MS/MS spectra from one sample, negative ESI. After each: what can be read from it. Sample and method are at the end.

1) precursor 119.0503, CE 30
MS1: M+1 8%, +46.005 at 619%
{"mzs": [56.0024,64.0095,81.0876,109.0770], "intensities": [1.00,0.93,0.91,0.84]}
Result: Ion formula probably C8H7O-. Much of the strong signal is not assigned to this ion. tR 6.8 min.

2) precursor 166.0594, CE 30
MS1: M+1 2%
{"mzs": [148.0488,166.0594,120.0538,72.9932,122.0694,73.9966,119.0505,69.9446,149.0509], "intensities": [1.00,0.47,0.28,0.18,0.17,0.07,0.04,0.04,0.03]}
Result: Ion formula C9H9O3-; adduct and structure open. What was isolated is the M+1 isotope of that ion. tR 6.8 min.

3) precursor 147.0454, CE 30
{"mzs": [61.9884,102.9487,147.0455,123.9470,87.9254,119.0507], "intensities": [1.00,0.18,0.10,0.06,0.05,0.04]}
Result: Ion formula probably C9H7O2-. Much of the strong signal is not assigned to this ion. The spectrum may be mixed. tR 6.9 min.

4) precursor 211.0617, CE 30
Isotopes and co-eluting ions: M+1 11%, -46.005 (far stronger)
{"mzs": [165.0556,121.0655,82.2884,77.6452,100.9254,112.3068,59.7298,100.5902], "intensities": [1.00,0.19,0.15,0.14,0.14,0.13,0.13,0.12], "ion": ["C9H9O3- loss of CH2O2","C8H9O- loss of C2H2O4","","","","","",""]}
Result: Ion formula C10H11O5-; adduct and structure open. tR 6.9 min.

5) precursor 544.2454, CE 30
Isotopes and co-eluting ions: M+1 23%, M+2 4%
{"mzs": [544.2450,379.2730,268.2028,155.1187,214.0839,500.2576,510.2574,127.0877,153.0668,127.0513,170.0934,320.1988,223.1453,294.1842,86.0246,181.0993,466.2661,393.8600,291.1393,438.1009,240.0741,146.9876,180.9000,68.9062,282.9477,184.1032], "intensities": [1.00,0.25,0.17,0.15,0.10,0.05,0.05,0.05,0.04,0.04,0.04,0.04,0.04,0.03,0.03,0.03,0.03,0.02,0.02,0.02,0.02,0.02,0.02,0.02,0.02,0.02], "ion": ["C23H38N5O8S- precursor","","C14H26N3O2-","C8H15N2O-","C8H12N3O4-","","C23H36N5O8- loss of H2S","C6H11N2O-","C7H9N2O2-","C5H7N2O2-","C7H12N3O2-","C17H26N3O3-","C12H19N2O2-","","C3H4NO2-","","C22H36N5O6- loss of CH2O2S","","","","C8H10N5O4-","C3H3N2O3S-","","","",""]}
Result: Likely formula C23H39N5O8S ([M-H]-, ion C23H38N5O8S-). tR 6.9 min.

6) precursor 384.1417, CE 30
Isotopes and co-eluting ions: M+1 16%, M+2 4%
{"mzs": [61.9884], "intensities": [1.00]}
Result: Ion formula probably C16H22N3O8-. A better scan would help confirm this. tR 6.9 min.

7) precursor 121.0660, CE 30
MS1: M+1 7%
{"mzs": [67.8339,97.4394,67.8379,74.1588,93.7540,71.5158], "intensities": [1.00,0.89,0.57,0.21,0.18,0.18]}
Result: Ion formula C8H9O-; adduct and structure open. A better scan would help confirm this. Much of the strong signal is not assigned to this ion. tR 6.9 min.

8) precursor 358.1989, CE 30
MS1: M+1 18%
{"mzs": [323.1614,340.1880,358.1992,130.0874,166.0869,145.0660,98.0249,138.0922,279.1732,151.0401,225.1615,261.1613,324.1657,243.1712,140.0717,235.1823,139.0873,96.0088,159.8841,355.9597,136.0166,164.0958,200.8439,229.1076], "intensities": [1.00,0.73,0.52,0.49,0.29,0.23,0.19,0.17,0.12,0.09,0.08,0.08,0.08,0.08,0.06,0.06,0.05,0.05,0.04,0.04,0.04,0.04,0.04,0.03], "ion": ["C16H23N2O5- loss of H2O + NH3","C16H26N3O5- loss of H2O","C16H28N3O6- precursor","C6H12NO2-","C9H12NO2-","C10H9O-","C4H4NO2-","C8H12NO-","","C8H7O3-","C12H21N2O2-","C15H21N2O2- loss of CH7NO4","","C12H23N2O3-","C7H10NO2-","C14H23N2O-","C7H11N2O-","C4H2NO2-","","","","","",""]}
Result: [M-H]- of C16H29N3O6; a weak lead is Asp-Ile-Leu, CCC(C)C(NC(=O)C(N)CC(=O)O)C(=O)NC(CC(C)C)C(=O)O or something close to it. tR 7.0 min.
Chance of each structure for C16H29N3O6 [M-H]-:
  Asp-Ile-Leu, CCC(C)C(NC(=O)C(N)CC(=O)O)C(=O)NC(CC(C)C)C(=O)O, p=0.08
  Asp-Ile-Ile, CCC(C)C(NC(=O)C(NC(=O)C(N)CC(=O)O)C(C)CC)C(=O)O, p=0.06
  Asp-Leu-Ile, CCC(C)C(NC(=O)C(CC(C)C)NC(=O)C(N)CC(=O)O)C(=O)O, p=0.06
  something else, p=0.80

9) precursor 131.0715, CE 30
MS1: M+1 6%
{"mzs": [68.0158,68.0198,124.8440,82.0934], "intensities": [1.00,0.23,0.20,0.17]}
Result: Ion formula C6H11O3-; adduct and structure open. Much of the strong signal is not assigned to this ion. tR 7.0 min.

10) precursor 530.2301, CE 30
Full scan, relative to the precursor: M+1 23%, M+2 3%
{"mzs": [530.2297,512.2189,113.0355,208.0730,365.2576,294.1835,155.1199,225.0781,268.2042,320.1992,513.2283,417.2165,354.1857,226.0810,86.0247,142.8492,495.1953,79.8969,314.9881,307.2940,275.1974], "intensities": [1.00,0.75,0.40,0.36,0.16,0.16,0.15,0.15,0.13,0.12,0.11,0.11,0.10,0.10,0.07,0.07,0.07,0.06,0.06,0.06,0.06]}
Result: Neutral losses: H2O to 512.2189. tR 7.0 min.

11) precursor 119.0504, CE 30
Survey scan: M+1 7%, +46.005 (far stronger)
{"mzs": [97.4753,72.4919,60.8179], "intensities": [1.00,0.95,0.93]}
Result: Ion formula C8H7O-; adduct and structure open. Another ion of the same compound would help confirm this. Much of the strong signal is not assigned to this ion. tR 7.0 min.

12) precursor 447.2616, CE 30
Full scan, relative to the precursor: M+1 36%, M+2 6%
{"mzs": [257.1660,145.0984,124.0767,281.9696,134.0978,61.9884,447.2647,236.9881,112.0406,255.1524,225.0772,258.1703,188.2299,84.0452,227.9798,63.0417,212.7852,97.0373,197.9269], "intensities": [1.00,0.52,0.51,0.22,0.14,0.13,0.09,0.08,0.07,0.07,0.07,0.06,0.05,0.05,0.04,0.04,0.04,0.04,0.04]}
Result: Formula candidates: C23H35N4O5- (score 0.35, explains 65%). tR 7.1 min.

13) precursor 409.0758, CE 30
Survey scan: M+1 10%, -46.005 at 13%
{"mzs": [225.0772,71.0139,319.0807,341.0883,363.0696,115.0035,166.0637,137.0246,247.0601,329.1048,151.0406,165.0558,225.0549], "intensities": [1.00,0.21,0.16,0.14,0.12,0.07,0.07,0.05,0.05,0.05,0.04,0.04,0.04], "ion": ["C11H13O5-","C3H3O2-","C14H16NaO7- loss of C2H2O4","C15H17O9- loss of CHNaO2","C15H16NaO9- loss of CH2O2","C4H3O4-","","C7H5O3-","","","C8H7O3-","",""]}
Result: Ion formula probably C16H18NaO11-. Another ion of the same compound would help confirm this. tR 7.1 min.

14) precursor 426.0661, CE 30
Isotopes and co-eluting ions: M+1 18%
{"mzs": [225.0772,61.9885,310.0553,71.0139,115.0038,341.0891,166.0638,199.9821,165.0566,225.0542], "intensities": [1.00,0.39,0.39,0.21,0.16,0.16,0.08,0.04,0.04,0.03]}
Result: Formula candidates: C21H16NO7S- (score 0.48, explains 89%). tR 7.1 min.

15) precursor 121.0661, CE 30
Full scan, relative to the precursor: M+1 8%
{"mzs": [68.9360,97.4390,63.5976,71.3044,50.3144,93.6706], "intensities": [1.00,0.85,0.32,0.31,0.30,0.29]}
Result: Ion formula C8H9O-; adduct and structure open. May be an in-source fragment. Much of the strong signal is not assigned to this ion. tR 7.2 min.

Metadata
MS platform: Thermo Scientific Q Exactive Plus
Accession: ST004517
